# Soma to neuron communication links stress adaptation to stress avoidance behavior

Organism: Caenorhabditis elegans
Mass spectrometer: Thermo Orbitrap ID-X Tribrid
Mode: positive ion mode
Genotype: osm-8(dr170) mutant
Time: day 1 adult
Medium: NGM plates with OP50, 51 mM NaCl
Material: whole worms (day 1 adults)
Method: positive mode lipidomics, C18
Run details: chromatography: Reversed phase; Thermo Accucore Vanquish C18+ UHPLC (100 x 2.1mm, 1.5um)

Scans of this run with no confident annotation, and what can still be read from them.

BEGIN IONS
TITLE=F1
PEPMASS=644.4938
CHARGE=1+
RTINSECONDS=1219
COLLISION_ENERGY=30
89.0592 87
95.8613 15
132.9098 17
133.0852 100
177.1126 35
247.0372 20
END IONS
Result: Low-mass fragments fit 133.0852 C6H13O3+, 89.0592 C4H9O2+.

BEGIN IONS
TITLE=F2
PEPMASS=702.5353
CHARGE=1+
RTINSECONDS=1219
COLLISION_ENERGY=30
88.1122 13
89.0593 79 C4H9O2+
133.0855 100 C6H13O3+
177.1129 30
325.1363 14
529.0689 14
END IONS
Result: C35H76NO12+; most likely C35H72O12 as [M+NH4]+. No structure assigned.
Structure candidates for C35H72O12 [M+NH4]+, most likely first: CCCCCCCCCCCCCOCCOCCOCCOCCOCCOCCOCCOCCOCCOCCOCCO: 0.46; CC(C)CCCCCCCCCCOCCOCCOCCOCCOCCOCCOCCOCCOCCOCCOCCO: 0.04; other: 0.50

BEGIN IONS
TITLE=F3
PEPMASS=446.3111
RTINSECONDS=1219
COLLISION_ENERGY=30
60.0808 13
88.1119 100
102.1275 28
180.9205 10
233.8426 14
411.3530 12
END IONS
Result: Ranked ion formulas (unconfirmed): C23H44NO7+ (score 0.62, explains 65%). If C23H44NO7+: assigned ions: 102.1275 C6H16N+, 88.1119 C5H14N+, 60.0808 C3H10N+.

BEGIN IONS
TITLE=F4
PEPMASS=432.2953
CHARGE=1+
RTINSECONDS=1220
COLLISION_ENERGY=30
59.0603 14
74.0967 10 C4H12N+
88.1118 100 C5H14N+
102.1277 24 C6H16N+
119.0849 15 C9H11+
159.0654 20 C7H11O4+
355.2818 14
END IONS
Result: Best ion formula, uncertain: C22H42NO7+.
Structure candidates for C22H38O7 [M+NH4]+, most likely first: Ascorbyl palmitate, CCCCCCCCCCCCCCCC(=O)OCC(O)C1OC(=O)C(O)=C1O: 0.14; other: 0.86

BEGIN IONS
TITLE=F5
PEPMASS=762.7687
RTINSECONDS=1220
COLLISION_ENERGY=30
88.1120 100 C5H14N+
102.1280 23 C6H16N+
482.4988 19
599.2049 15
END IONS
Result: Best ion formula, uncertain: C50H100NO3+. A better scan would help confirm this.

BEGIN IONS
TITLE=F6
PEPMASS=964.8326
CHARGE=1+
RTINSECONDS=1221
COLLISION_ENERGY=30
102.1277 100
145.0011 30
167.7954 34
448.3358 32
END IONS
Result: Best ion formula, uncertain: C62H110NO6+. Likely class: Glycerolipids.

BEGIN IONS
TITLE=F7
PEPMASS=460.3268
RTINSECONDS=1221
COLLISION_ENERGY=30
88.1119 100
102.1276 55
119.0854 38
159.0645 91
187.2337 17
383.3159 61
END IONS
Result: Low-mass fragments fit 119.0854 C9H11+, 102.1276 C6H16N+, 88.1119 C5H14N+. The spectrum may be mixed.

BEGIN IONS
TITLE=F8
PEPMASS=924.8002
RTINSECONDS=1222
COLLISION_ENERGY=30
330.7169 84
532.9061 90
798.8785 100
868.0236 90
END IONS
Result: Best ion formula, uncertain: C59H106NO6+. Some main peaks are unassigned, so the spectrum may be mixed.

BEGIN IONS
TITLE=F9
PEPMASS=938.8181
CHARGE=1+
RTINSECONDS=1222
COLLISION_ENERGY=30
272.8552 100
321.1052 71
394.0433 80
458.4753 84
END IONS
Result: Best ion formula, uncertain: C60H108NO6+. A better scan would help confirm this.

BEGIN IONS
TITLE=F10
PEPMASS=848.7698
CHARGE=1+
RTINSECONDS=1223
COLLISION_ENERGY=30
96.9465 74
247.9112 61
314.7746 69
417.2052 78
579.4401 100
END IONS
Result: Best ion formula, uncertain: C53H102NO6+. A better scan would help confirm this.

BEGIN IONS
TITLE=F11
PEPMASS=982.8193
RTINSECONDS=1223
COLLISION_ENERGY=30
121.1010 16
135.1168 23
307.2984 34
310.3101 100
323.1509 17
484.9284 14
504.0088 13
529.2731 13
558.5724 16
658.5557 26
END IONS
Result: Low-mass fragments fit 135.1168 C10H15+, 121.1010 C9H13+.

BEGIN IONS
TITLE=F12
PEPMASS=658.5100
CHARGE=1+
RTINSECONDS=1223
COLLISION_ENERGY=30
84.9766 10
87.0442 12 C4H7O2+
88.1120 19
89.0596 100 C4H9O2+
133.0856 97 C6H13O3+
177.1129 24
242.1343 11
309.1347 10
438.7263 10
616.2397 11
END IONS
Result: C33H72NO11+; most likely C33H68O11 as [M+NH4]+. No structure assigned.
Structure candidates for C33H68O11 [M+NH4]+, most likely first: C13-Alcohol-10-ethoxylate, CCCCCCCCCCCCCOCCOCCOCCOCCOCCOCCOCCOCCOCCOCCO: 0.23; CCCCCCCCCCCC(C)OCCOCCOCCOCCOCCOCCOCCOCCOCCOCCO: 0.20; CC(C)CCCCCCCCCCOCCOCCOCCOCCOCCOCCOCCOCCOCCOCCO: 0.05; other: 0.52

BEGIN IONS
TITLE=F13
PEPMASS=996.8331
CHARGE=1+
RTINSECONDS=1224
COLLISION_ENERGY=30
109.1009 17 C8H13+
135.1165 20 C10H15+
307.2996 38 C21H39O+
308.3030 19
310.3101 100 C20H40NO+
311.3141 44
561.5791 17
590.5579 18
658.5518 21 C38H77NO5P+
659.5564 25
END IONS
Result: [M+H]+ of C59H114NO8P; a weak lead is CCCCCCC=CCCCCCCCC(=O)OC(COCCCCCCCCCCC=CCCCCCCCC)COP(=O)(O)OCCNC(=O)CCCCCCCCCCCCCCCCC or something close to it.

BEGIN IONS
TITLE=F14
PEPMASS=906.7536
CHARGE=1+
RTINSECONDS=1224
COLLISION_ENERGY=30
95.0854 75 C7H11+
109.1012 43 C8H13+
117.0705 43 C9H9+
119.0855 49 C9H11+
121.1009 73 C9H13+
131.0856 50 C10H11+
135.1170 46 C10H15+
201.1634 49 C15H21+
588.5046 100
589.5071 88 C37H67NO4+•
END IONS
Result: Ion formula C58H100NO6+; adduct and structure open.

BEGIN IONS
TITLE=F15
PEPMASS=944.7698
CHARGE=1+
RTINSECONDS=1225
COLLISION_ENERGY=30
105.0695 54 C8H9+
119.0857 85 C9H11+
131.0852 49 C10H11+
133.1015 59 C10H13+
203.1796 59 C15H23+
210.7528 38
339.2888 100 C21H39O3+
352.4373 40
625.5143 62
END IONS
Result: Best ion formula, uncertain: C61H102NO6+.
